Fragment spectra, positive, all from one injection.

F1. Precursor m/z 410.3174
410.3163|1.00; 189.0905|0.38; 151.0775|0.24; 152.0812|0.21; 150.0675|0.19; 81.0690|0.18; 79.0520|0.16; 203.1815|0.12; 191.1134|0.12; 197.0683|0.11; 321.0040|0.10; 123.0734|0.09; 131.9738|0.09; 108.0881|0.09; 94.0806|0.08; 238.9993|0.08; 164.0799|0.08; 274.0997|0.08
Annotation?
Small ions: 152.0812 C7H10N3O+, 81.0690 C6H9+. No confident formula. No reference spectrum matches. Elutes at 11.8 min.

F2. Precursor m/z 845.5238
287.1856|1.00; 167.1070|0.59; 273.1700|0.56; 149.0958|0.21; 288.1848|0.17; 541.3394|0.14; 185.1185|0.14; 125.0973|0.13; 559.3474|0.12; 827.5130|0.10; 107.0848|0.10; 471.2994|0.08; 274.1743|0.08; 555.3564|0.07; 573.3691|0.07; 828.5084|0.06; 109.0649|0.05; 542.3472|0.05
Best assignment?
Small ions: 109.0649 C7H9O+, 107.0848 C8H11+. No confident formula. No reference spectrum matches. Elutes at 11.9 min.

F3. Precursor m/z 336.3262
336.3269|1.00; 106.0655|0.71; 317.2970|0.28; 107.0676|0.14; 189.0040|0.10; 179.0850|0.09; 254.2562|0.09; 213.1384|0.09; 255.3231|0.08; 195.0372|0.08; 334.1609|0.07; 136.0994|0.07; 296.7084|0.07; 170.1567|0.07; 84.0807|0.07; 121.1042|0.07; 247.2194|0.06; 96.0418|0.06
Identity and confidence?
Small ions: 106.0655 C7H8N+, 84.0807 C5H10N+. No confident formula. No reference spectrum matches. Elutes at 12.0 min.

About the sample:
Sample origin: Mus musculus
Acquired on: maXis
Study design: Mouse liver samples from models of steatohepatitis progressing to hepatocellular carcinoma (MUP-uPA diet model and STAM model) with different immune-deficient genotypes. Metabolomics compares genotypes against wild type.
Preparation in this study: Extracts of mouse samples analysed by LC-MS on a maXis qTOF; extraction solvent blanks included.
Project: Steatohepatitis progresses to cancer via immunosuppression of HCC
